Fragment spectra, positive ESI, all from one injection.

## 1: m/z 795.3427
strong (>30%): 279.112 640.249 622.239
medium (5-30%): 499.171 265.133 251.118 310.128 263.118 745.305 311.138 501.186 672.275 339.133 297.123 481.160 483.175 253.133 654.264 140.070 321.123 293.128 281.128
Small ions: 140.070 C7H10NO2+. Energy setting: 27.5.

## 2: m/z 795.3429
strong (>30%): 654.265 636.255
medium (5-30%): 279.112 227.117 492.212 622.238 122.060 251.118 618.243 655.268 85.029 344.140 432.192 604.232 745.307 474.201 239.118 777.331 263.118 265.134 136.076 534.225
Small ions: 136.076 C8H10NO+, 122.060 C7H8NO+, 85.029 C4H5O2+. Energy setting: 27.5.

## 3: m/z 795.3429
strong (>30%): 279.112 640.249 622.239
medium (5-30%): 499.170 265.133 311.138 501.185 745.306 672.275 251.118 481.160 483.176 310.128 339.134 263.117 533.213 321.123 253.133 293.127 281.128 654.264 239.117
Unassigned. Energy setting: 27.5.

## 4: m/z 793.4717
strong (>30%): 73.029 [C3H5O2+] 109.101 [C8H13+] 85.029 [C4H5O2+] 369.278 [C25H37O2+] 95.086 [C7H11+] 587.394 [C35H55O7+] 81.070 [C6H9+] 123.117 [C9H15+] 107.086 [C8H11+] 121.101 [C9H13+] 135.117 [C10H15+] 119.086 [C9H11+]
medium (5-30%): 69.071 [C5H9+] 67.055 [C5H7+] 171.065 [C8H11O4+] 437.341 [C30H45O2+] 93.070 [C7H9+] 133.101 [C10H13+] 83.050 [C5H7O+] 105.070 [C8H9+] 159.117 [C12H15+] 145.101 [C11H13+]
C43H69O13+; most likely C43H68O13 as [M+H]+. No structure assigned. Confidence 0.80. Energy setting: 27.5.

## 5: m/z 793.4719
strong (>30%): 73.029 [C3H5O2+] 109.101 [C8H13+] 369.278 [C25H37O2+] 95.086 [C7H11+] 587.393 [C35H55O7+] 81.070 [C6H9+] 123.117 [C9H15+] 121.101 [C9H13+] 107.086 [C8H11+] 135.117 [C10H15+] 69.071 [C5H9+]
medium (5-30%): 119.086 [C9H11+] 437.341 [C30H45O2+] 93.070 [C7H9+] 105.070 [C8H9+] 67.055 [C5H7+] 133.101 [C10H13+] 159.117 [C12H15+] 137.132 [C10H17+] 145.101 [C11H13+] 187.148 [C14H19+] 115.039 [C5H7O3+]
C43H69O13+; most likely C43H68O13 as [M+H]+. No structure assigned. Confidence 0.80. Energy setting: 27.5.

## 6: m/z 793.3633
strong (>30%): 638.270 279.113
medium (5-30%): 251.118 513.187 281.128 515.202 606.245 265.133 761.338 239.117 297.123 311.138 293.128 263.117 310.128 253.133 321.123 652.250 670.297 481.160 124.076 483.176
Precursor loses CH4O to 761.338. Small ions: 124.076 C7H10NO+. Energy setting: 27.5.

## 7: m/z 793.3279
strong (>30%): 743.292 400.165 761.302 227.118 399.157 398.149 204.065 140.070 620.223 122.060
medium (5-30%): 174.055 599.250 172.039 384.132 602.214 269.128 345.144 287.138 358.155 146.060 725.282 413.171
Small ions: 146.060 C9H8NO+, 140.070 C7H10NO2+, 122.060 C7H8NO+. Energy setting: 27.5.

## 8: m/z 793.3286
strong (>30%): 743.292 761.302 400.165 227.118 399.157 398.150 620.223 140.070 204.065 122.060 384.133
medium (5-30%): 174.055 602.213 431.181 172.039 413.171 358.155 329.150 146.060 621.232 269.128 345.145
Small ions: 146.060 C9H8NO+, 140.070 C7H10NO2+, 122.060 C7H8NO+. Energy setting: 27.5.

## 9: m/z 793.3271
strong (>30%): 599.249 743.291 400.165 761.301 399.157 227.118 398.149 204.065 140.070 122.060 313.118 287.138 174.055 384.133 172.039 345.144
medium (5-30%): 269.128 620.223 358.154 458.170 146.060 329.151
Precursor loses CH4O to 761.301. Small ions: 146.060 C9H8NO+, 140.070 C7H10NO2+, 122.060 C7H8NO+. Energy setting: 27.5.

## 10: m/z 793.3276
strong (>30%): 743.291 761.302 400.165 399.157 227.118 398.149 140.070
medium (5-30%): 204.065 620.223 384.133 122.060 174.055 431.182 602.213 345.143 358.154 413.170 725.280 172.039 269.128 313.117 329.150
Precursor loses CH4O to 761.302. Small ions: 140.070 C7H10NO2+, 122.060 C7H8NO+. Energy setting: 27.5.

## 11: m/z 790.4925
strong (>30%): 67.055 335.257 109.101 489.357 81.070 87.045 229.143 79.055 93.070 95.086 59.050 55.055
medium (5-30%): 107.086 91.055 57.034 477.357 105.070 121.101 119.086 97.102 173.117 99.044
Small ions: 173.117 C9H17O3+, 121.101 C9H13+, 119.086 C9H11+, 109.101 C8H13+, 107.086 C8H11+, 105.070 C8H9+, 99.044 C5H7O2+, 97.102 C7H13+, 95.086 C7H11+, 93.070 C7H9+, 91.055 C7H7+, 87.045 C4H7O2+, 81.070 C6H9+, 79.055 C6H7+. Commonly read as 91.055 (benzyl or tropylium), though other structures fit. Energy setting: 27.5.

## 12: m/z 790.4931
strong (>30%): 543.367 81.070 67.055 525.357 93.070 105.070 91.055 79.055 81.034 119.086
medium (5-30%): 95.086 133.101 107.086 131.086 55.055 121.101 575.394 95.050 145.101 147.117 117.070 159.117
Small ions: 159.117 C12H15+, 147.117 C11H15+, 145.101 C11H13+, 133.101 C10H13+, 131.086 C10H11+, 121.101 C9H13+, 119.086 C9H11+, 117.070 C9H9+, 107.086 C8H11+, 105.070 C8H9+, 95.086 C7H11+, 95.050 C6H7O+, 93.070 C7H9+, 91.055 C7H7+, 81.070 C6H9+, 81.034 C5H5O+, 79.055 C6H7+. Commonly read as 91.055 (benzyl or tropylium), though other structures fit. Energy setting: 27.5.

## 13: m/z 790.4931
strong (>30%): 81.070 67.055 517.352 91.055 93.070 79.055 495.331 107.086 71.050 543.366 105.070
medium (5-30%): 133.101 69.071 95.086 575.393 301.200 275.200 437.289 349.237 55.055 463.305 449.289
Small ions: 133.101 C10H13+, 107.086 C8H11+, 105.070 C8H9+, 95.086 C7H11+, 93.070 C7H9+, 91.055 C7H7+, 81.070 C6H9+, 79.055 C6H7+. Commonly read as 91.055 (benzyl or tropylium), though other structures fit. Energy setting: 27.5.

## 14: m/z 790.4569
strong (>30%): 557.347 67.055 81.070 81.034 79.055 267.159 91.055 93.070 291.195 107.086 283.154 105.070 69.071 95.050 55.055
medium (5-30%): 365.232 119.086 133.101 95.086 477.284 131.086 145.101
Small ions: 145.101 C11H13+, 133.101 C10H13+, 131.086 C10H11+, 119.086 C9H11+, 107.086 C8H11+, 105.070 C8H9+, 95.086 C7H11+, 95.050 C6H7O+, 93.070 C7H9+, 91.055 C7H7+, 81.070 C6H9+, 81.034 C5H5O+, 79.055 C6H7+. Commonly read as 91.055 (benzyl or tropylium), though other structures fit. Energy setting: 27.5.

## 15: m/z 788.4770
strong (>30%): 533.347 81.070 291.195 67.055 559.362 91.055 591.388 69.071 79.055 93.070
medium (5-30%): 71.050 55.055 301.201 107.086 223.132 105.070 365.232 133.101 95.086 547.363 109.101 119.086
Small ions: 133.101 C10H13+, 119.086 C9H11+, 109.101 C8H13+, 107.086 C8H11+, 105.070 C8H9+, 95.086 C7H11+, 93.070 C7H9+, 91.055 C7H7+, 81.070 C6H9+, 79.055 C6H7+. Commonly read as 91.055 (benzyl or tropylium), though other structures fit. Energy setting: 27.5.

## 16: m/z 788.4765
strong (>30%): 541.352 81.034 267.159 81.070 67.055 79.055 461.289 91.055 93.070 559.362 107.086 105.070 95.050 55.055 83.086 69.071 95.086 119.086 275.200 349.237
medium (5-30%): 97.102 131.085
Small ions: 131.085 C10H11+, 119.086 C9H11+, 107.086 C8H11+, 105.070 C8H9+, 97.102 C7H13+, 95.086 C7H11+, 95.050 C6H7O+, 93.070 C7H9+, 91.055 C7H7+, 83.086 C6H11+, 81.070 C6H9+, 81.034 C5H5O+, 79.055 C6H7+. Commonly read as 91.055 (benzyl or tropylium), though other structures fit. Energy setting: 27.5.

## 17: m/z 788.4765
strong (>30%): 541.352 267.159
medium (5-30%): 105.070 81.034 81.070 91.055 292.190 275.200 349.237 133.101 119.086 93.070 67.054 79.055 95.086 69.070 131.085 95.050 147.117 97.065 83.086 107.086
Small ions: 147.117 C11H15+, 133.101 C10H13+, 131.085 C10H11+, 119.086 C9H11+, 107.086 C8H11+, 105.070 C8H9+, 97.065 C6H9O+, 95.086 C7H11+, 95.050 C6H7O+, 93.070 C7H9+, 91.055 C7H7+, 83.086 C6H11+, 81.070 C6H9+, 81.034 C5H5O+, 79.055 C6H7+, 69.070 C5H9+, 67.054 C5H7+. Commonly read as 91.055 (benzyl or tropylium), though other structures fit. Energy setting: 27.5.

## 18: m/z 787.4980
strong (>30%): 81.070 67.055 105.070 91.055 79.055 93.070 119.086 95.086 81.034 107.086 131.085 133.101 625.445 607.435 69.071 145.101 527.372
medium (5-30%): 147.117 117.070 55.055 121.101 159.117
Precursor loses C6H12O6 to 607.435. Small ions: 159.117 C12H15+, 147.117 C11H15+, 145.101 C11H13+, 133.101 C10H13+, 131.085 C10H11+, 121.101 C9H13+, 119.086 C9H11+, 117.070 C9H9+, 107.086 C8H11+, 105.070 C8H9+, 95.086 C7H11+, 93.070 C7H9+, 91.055 C7H7+, 81.070 C6H9+, 81.034 C5H5O+, 79.055 C6H7+. Commonly read as 91.055 (benzyl or tropylium), though other structures fit. Energy setting: 27.5.

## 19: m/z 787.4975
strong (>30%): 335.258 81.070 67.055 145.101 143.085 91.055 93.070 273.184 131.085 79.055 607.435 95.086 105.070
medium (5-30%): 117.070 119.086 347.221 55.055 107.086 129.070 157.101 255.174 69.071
Precursor loses C6H12O6 to 607.435. Small ions: 157.101 C12H13+, 145.101 C11H13+, 143.085 C11H11+, 131.085 C10H11+, 129.070 C10H9+, 119.086 C9H11+, 117.070 C9H9+, 107.086 C8H11+, 105.070 C8H9+, 95.086 C7H11+, 93.070 C7H9+, 91.055 C7H7+, 81.070 C6H9+, 79.055 C6H7+. Commonly read as 91.055 (benzyl or tropylium), though other structures fit. Energy setting: 27.5.

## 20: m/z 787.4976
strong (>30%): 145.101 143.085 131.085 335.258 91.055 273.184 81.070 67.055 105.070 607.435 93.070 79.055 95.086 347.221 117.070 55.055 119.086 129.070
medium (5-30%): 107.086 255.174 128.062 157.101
Precursor loses C6H12O6 to 607.435. Small ions: 157.101 C12H13+, 145.101 C11H13+, 143.085 C11H11+, 131.085 C10H11+, 129.070 C10H9+, 119.086 C9H11+, 117.070 C9H9+, 107.086 C8H11+, 105.070 C8H9+, 95.086 C7H11+, 93.070 C7H9+, 91.055 C7H7+, 81.070 C6H9+, 79.055 C6H7+. Commonly read as 91.055 (benzyl or tropylium), though other structures fit. Energy setting: 27.5.

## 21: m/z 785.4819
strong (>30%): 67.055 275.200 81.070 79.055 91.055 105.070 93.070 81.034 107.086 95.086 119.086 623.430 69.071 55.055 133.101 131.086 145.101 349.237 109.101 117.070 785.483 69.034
Precursor loses C6H10O5 to 623.430. Small ions: 145.101 C11H13+, 133.101 C10H13+, 131.086 C10H11+, 119.086 C9H11+, 117.070 C9H9+, 109.101 C8H13+, 107.086 C8H11+, 105.070 C8H9+, 95.086 C7H11+, 93.070 C7H9+, 91.055 C7H7+, 81.070 C6H9+, 81.034 C5H5O+, 79.055 C6H7+. Commonly read as 91.055 (benzyl or tropylium), though other structures fit. Energy setting: 27.5.

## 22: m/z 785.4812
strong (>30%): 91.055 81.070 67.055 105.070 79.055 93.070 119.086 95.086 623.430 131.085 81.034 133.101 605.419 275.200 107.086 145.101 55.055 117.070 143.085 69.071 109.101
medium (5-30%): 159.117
Precursor loses C6H10O5 to 623.430, C6H12O6 to 605.419. Small ions: 159.117 C12H15+, 145.101 C11H13+, 143.085 C11H11+, 133.101 C10H13+, 131.085 C10H11+, 119.086 C9H11+, 117.070 C9H9+, 109.101 C8H13+, 107.086 C8H11+, 105.070 C8H9+, 95.086 C7H11+, 93.070 C7H9+, 91.055 C7H7+, 81.070 C6H9+, 81.034 C5H5O+, 79.055 C6H7+. Commonly read as 91.055 (benzyl or tropylium), though other structures fit. Energy setting: 27.5.

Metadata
Source given for the study: Ziziphus jujuba
Mass spectrometer: Q Exactive
Dataset: Reference metabolome of Ziziphus jujuba, several tissues, redundant spectra removed
